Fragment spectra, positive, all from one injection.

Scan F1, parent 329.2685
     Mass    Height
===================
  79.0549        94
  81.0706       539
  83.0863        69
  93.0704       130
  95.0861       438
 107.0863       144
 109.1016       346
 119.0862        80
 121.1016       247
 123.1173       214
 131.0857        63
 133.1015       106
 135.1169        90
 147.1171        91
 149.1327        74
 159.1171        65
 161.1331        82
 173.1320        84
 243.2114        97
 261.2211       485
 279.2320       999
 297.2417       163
Likely formula C19H36O4 ([M+H]+, ion C19H37O4+). (p = 0.87). Retention time: 7.7 min.
Peak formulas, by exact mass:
- 279.2320: C18H31O2+
- 243.2114: C18H27+
- 161.1331: C12H17+
- 159.1171: C12H15+
- 149.1327: C11H17+
- 147.1171: C11H15+
- 135.1169: C10H15+
- 133.1015: C10H13+
- 131.0857: C10H11+
- 123.1173: C9H15+
- 121.1016: C9H13+
- 119.0862: C9H11+
- 109.1016: C8H13+
- 107.0863: C8H11+
- 95.0861: C7H11+
- 93.0704: C7H9+
- 83.0863: C6H11+
- 81.0706: C6H9+
- 79.0549: C6H7+

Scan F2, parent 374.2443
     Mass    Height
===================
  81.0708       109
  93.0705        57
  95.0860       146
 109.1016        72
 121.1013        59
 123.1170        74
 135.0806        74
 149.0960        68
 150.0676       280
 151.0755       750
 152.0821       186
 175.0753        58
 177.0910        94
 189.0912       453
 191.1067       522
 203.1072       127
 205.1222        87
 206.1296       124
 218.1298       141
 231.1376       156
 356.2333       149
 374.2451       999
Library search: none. No formula scored well. By mass alone: 152.0821 C7H10N3O+, 135.0806 C9H11O+, 123.1170 C9H15+, 121.1013 C9H13+, 109.1016 C8H13+, 95.0860 C7H11+, 93.0705 C7H9+. Retention time: 7.8 min.

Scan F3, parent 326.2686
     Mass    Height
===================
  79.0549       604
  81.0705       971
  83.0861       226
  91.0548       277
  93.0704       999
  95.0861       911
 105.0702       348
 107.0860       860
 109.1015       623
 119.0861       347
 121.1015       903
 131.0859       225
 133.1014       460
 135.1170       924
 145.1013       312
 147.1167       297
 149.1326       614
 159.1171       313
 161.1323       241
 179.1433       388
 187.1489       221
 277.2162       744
Likely formula C19H32O3 ([M+NH4]+, ion C19H36NO3+). (p = 0.77). Retention time: 8.2 min.
Peak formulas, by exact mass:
- 277.2162: C18H29O2+
- 179.1433: C12H19O+
- 161.1323: C12H17+
- 159.1171: C12H15+
- 149.1326: C11H17+
- 147.1167: C11H15+
- 145.1013: C11H13+
- 135.1170: C10H15+
- 133.1014: C10H13+
- 131.0859: C10H11+
- 121.1015: C9H13+
- 119.0861: C9H11+
- 109.1015: C8H13+
- 107.0860: C8H11+
- 105.0702: C8H9+
- 95.0861: C7H11+
- 93.0704: C7H9+
- 91.0548: C7H7+
- 83.0861: C6H11+
- 81.0705: C6H9+
- 79.0549: C6H7+

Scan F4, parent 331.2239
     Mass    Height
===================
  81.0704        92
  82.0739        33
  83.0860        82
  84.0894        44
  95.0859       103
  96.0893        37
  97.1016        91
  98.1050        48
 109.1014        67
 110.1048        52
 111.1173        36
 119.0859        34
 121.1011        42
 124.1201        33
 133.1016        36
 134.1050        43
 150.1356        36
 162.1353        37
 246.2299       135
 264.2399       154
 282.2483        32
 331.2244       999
Composition C19H32NaO3+; not identified further. Another ion of the same compound would help confirm this. Retention time: 8.2 min.

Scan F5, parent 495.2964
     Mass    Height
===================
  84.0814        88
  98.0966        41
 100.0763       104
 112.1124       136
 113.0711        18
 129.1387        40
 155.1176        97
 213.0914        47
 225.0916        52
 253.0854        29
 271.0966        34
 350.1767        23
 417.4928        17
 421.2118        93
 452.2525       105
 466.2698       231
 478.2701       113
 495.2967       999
Likely formula C28H38N4O4 ([M+H]+, ion C28H39N4O4+). (p = 0.98). Retention time: 3.9 min.
Candidates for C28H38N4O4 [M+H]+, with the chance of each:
- 0.18 O=C1CC2NCCCNCCCCN(CCCN1)C(=O)CCc1ccc(O)c(c1)Oc1ccc2cc1 (in silico)
- 0.82 something else
Peak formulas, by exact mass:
- 495.2967: C28H39N4O4+ (precursor)
- 350.1767: C22H24NO3+
- 271.0966: C16H15O4+
- 253.0854: C14H11N3O2+•
- 225.0916: C15H13O2+
- 213.0914: C14H13O2+
- 155.1176: C8H15N2O+
- 129.1387: C7H17N2+
- 113.0711: C5H9N2O+
- 112.1124: C7H14N+
- 100.0763: C5H10NO+
- 98.0966: C6H12N+
- 84.0814: C5H10N+

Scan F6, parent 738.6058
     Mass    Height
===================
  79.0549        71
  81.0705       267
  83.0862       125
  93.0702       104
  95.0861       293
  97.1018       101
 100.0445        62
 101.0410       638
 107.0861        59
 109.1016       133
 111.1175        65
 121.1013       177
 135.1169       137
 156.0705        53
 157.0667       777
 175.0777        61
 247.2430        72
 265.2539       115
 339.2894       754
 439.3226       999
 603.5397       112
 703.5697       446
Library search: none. No formula scored well. Precursor loses H2O + NH3 to 703.5697. By mass alone: 135.1169 C10H15+, 121.1013 C9H13+, 111.1175 C8H15+, 109.1016 C8H13+, 107.0861 C8H11+, 97.1018 C7H13+, 95.0861 C7H11+, 93.0702 C7H9+, 83.0862 C6H11+, 81.0705 C6H9+, 79.0549 C6H7+. Retention time: 8.4 min.

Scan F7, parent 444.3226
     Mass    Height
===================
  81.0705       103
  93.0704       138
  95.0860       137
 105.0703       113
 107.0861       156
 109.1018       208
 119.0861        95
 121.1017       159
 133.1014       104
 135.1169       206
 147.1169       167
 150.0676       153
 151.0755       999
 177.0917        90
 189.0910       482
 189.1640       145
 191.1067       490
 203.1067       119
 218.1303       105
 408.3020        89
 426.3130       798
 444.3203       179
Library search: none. No formula scored well. Precursor loses H2O to 426.3130. By mass alone: 147.1169 C11H15+, 135.1169 C10H15+, 133.1014 C10H13+, 121.1017 C9H13+, 119.0861 C9H11+, 109.1018 C8H13+, 107.0861 C8H11+, 105.0703 C8H9+, 95.0860 C7H11+, 93.0704 C7H9+, 81.0705 C6H9+. Retention time: 8.0 min.

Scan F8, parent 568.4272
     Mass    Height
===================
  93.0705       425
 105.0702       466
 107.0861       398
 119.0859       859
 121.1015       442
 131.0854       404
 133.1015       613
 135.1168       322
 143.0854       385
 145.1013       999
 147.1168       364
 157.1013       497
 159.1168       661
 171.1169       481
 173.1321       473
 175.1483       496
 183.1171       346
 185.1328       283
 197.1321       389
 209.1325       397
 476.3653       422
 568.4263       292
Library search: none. No formula scored well. By mass alone: 171.1169 C13H15+, 157.1013 C12H13+, 145.1013 C11H13+, 135.1168 C10H15+, 133.1015 C10H13+, 121.1015 C9H13+, 119.0859 C9H11+, 107.0861 C8H11+, 105.0702 C8H9+, 93.0705 C7H9+. Retention time: 8.3 min.

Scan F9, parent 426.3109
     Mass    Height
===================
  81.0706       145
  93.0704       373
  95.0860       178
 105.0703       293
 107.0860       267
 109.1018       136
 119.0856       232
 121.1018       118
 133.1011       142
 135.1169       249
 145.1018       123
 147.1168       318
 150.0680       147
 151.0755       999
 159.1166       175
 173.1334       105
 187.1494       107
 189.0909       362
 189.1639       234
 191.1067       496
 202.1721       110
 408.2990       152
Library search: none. No formula scored well. By mass alone: 173.1334 C13H17+, 145.1018 C11H13+, 135.1169 C10H15+, 133.1011 C10H13+, 121.1018 C9H13+, 119.0856 C9H11+, 109.1018 C8H13+, 107.0860 C8H11+, 105.0703 C8H9+, 95.0860 C7H11+, 93.0704 C7H9+. Retention time: 8.3 min.

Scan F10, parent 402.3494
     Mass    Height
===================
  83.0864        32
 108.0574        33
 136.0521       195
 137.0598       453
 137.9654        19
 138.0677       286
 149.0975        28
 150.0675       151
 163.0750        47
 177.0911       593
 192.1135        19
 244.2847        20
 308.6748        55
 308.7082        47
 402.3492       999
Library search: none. Candidate ion formulas, none certain: C23H49NO2P+ 0.20. Retention time: 8.4 min.

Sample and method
Organism or sample type: Mus musculus
Acquired on: Q Exactive
Extract: methanol-water (4:1)
Health: healthy
Material: feces
Method: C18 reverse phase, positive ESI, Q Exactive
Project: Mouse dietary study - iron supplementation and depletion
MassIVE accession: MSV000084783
